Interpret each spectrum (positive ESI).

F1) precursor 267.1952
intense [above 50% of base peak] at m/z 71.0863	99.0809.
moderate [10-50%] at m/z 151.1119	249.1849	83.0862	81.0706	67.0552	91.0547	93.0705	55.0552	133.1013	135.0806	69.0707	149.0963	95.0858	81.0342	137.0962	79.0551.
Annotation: Tentatively the lipid FA 16:3;O (C16H26O3, [M+H]+). Collision energy 27.5.
Assigned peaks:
55.0552 C4H7+
67.0552 C5H7+
69.0707 C5H9+
71.0863 C5H11+
79.0551 C6H7+
81.0342 C5H5O+
81.0706 C6H9+
83.0862 C6H11+
91.0547 C7H7+
93.0705 C7H9+
95.0858 C7H11+
99.0809 C6H11O+
133.1013 C10H13+
135.0806 C9H11O+
137.0962 C9H13O+
149.0963 C10H13O+
151.1119 C10H15O+
249.1849 C16H25O2+ (loss of H2O)

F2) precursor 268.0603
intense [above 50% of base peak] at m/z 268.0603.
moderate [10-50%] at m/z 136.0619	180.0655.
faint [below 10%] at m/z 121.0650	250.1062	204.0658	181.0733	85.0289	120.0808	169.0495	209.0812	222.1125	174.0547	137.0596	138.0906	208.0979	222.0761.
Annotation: By mass alone: 136.0619 C5H6N5+, 85.0289 C4H5O2+. Possible markers: 136.0619 (protonated adenine). Collision energy 27.5.

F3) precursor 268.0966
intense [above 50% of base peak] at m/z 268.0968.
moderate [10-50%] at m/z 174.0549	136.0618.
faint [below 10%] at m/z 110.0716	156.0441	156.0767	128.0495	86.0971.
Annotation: Best ion formula, uncertain: C16H14NO3+. Collision energy 27.5.
Assigned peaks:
128.0495 C9H6N+
156.0441 C10H6NO+
174.0549 C10H8NO2+ (loss of C6H6O)
268.0968 precursor

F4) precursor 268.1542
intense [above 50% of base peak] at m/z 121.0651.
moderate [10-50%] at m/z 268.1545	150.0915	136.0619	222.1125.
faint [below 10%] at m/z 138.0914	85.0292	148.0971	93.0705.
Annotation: Ion C14H22NO4+, likely [M+H]+ of C14H21NO4; structure open. Collision energy 27.5.
Assigned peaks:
85.0292 C4H5O2+
121.0651 C8H9O+
138.0914 C8H12NO+
150.0915 C9H12NO+
222.1125 C12H16NO3+ (loss of C2H6O)
268.1545 precursor

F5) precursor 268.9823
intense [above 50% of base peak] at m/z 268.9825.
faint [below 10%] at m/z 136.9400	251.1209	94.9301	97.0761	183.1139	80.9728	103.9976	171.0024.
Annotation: Losses from the precursor: C5H8O4 to 136.9400. Collision energy 27.5.

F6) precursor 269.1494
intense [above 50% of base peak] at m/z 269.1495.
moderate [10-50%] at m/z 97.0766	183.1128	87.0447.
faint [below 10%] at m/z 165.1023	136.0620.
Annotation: Candidate ion formulas, none certain: C13H21N2O4+ (score 0.87, explains 90%). If right, neutral C13H20N2O4, [M+H]+. Under C13H21N2O4+: assigned ions: 183.1128 C9H15N2O2+, 165.1023 C9H13N2O+, 97.0766 C5H9N2+, 87.0447 C4H7O2+. Collision energy 27.5.

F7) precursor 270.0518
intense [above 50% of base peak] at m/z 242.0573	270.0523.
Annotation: Candidate ion formulas, none certain: C11H13NO5P+ (score 0.18, explains 69%). Losses from the precursor: CO to 242.0573. Collision energy 27.5.

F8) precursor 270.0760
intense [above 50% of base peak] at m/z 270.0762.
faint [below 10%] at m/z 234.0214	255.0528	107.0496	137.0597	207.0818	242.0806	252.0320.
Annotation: Losses from the precursor: CO to 242.0806. By mass alone: 107.0496 C7H7O+. Collision energy 27.5.

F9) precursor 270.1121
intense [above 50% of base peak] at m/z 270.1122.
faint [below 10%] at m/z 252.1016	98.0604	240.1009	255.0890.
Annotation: Ion C16H16NO3+, likely [M+H]+ of C16H15NO3; structure open. Collision energy 27.5.
Ranked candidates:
Lycorine, OC1C=C2CCN3Cc4cc5c(cc4C(C1O)C23)OCO5 as [M+H-H2O]+ (14%)
COC1=C(C)c2ncc(CO)c3ccc(C)c(c23)C1=O as [M+H]+ (4%)
4-(hydroxymethyl)-3-methoxy-10-methylacridin-9-one, COc1ccc2c(=O)c3ccccc3n(C)c2c1CO as [M+H]+ (4%)
something else (78%)
Assigned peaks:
98.0604 C5H8NO+
252.1016 C16H14NO2+ (loss of H2O)
255.0890 C15H13NO3+•
270.1122 precursor

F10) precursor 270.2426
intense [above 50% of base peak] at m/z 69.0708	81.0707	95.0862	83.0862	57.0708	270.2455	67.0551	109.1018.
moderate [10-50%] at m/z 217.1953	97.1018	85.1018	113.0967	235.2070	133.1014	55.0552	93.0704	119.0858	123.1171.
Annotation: By mass alone: 123.1171 C9H15+, 113.0967 C7H13O+, 109.1018 C8H13+, 97.1018 C7H13+, 95.0862 C7H11+, 85.1018 C6H13+, 83.0862 C6H11+. Collision energy 27.5.

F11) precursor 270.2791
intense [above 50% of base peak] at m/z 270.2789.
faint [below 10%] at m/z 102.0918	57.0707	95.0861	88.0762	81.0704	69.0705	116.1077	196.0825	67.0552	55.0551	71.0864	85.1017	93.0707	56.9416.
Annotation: [M+H]+ of C17H35NO; a weak lead is Heptadecanamide, CCCCCCCCCCCCCCCCC(N)=O or something close to it. Collision energy 27.5.
Ranked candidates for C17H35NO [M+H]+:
Heptadecanamide, CCCCCCCCCCCCCCCCC(N)=O (52%)
something else (48%)
Assigned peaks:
55.0551 C4H7+
57.0707 C4H9+
67.0552 C5H7+
69.0705 C5H9+
71.0864 C5H11+
81.0704 C6H9+
85.1017 C6H13+
88.0762 C4H10NO+
93.0707 C7H9+
95.0861 C7H11+
102.0918 C5H12NO+
116.1077 C6H14NO+
270.2789 precursor

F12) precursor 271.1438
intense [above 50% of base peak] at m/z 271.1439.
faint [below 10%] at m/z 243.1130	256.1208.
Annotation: Ion C16H19N2O2+, likely [M+H]+ of C16H18N2O2; structure open. Collision energy 27.5.
Assigned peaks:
243.1130 C14H15N2O2+ (loss of C2H4)
256.1208 C15H16N2O2+•
271.1439 precursor

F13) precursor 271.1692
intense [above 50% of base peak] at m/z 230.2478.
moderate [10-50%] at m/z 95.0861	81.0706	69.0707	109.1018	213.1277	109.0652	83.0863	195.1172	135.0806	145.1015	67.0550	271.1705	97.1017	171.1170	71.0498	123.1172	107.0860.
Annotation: Composition C18H23O2+; not identified further. Collision energy 27.5.
Ranked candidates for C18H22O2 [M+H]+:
6,11-dimethylhexadeca-3,5,7,9,11,13-hexaene-2,15-dione, CC(=O)C=CC=C(C)C=CC=CC(C)=CC=CC(C)=O (15%)
octadeca-3,15-dien-8,10-diyne-2,17-dione, CC(=O)C=CCCCC#CC#CCCCC=CC(C)=O (9%)
something else (76%)
Assigned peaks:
67.0550 C5H7+
69.0707 C5H9+
71.0498 C4H7O+
81.0706 C6H9+
83.0863 C6H11+
95.0861 C7H11+
97.1017 C7H13+
107.0860 C8H11+
109.0652 C7H9O+
109.1018 C8H13+
123.1172 C9H15+
135.0806 C9H11O+
145.1015 C11H13+
171.1170 C13H15+
195.1172 C15H15+ (loss of C3H8O2)
213.1277 C15H17O+ (loss of C3H6O)
271.1705 precursor

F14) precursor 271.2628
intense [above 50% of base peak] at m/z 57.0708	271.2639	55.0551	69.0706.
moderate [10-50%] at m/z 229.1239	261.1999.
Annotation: Best ion formula, uncertain: C17H35O2+. This spectrum alone may not be enough to confirm it. Collision energy 27.5.
Assigned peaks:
55.0551 C4H7+
57.0708 C4H9+
69.0706 C5H9+
271.2639 precursor

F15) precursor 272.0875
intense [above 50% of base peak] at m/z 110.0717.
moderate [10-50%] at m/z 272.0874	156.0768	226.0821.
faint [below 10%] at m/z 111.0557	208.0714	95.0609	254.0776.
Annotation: [M+H]+ of C10H13N3O6; a weak lead is O=C(CC(O)C(=O)O)NC(Cc1cnc[nH]1)C(=O)O or something close to it. Class: Carboxylic acids and derivatives. Collision energy 27.5.
Ranked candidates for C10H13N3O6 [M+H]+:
O=C(CC(O)C(=O)O)NC(Cc1cnc[nH]1)C(=O)O (36%)
O=C(O)CC(O)C(=O)NC(Cc1cnc[nH]1)C(=O)O (in silico) (10%)
something else (54%)
Assigned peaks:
95.0609 C5H7N2+
110.0717 C5H8N3+
111.0557 C5H7N2O+
156.0768 C6H10N3O2+
208.0714 C9H10N3O3+ (loss of CH2O2 + H2O)
226.0821 C9H12N3O4+ (loss of CH2O2)
254.0776 C10H12N3O5+ (loss of H2O)
272.0874 precursor

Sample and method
Species named by the depositors: Coptis chinensis
Mass spectrometer: Q Exactive
Study: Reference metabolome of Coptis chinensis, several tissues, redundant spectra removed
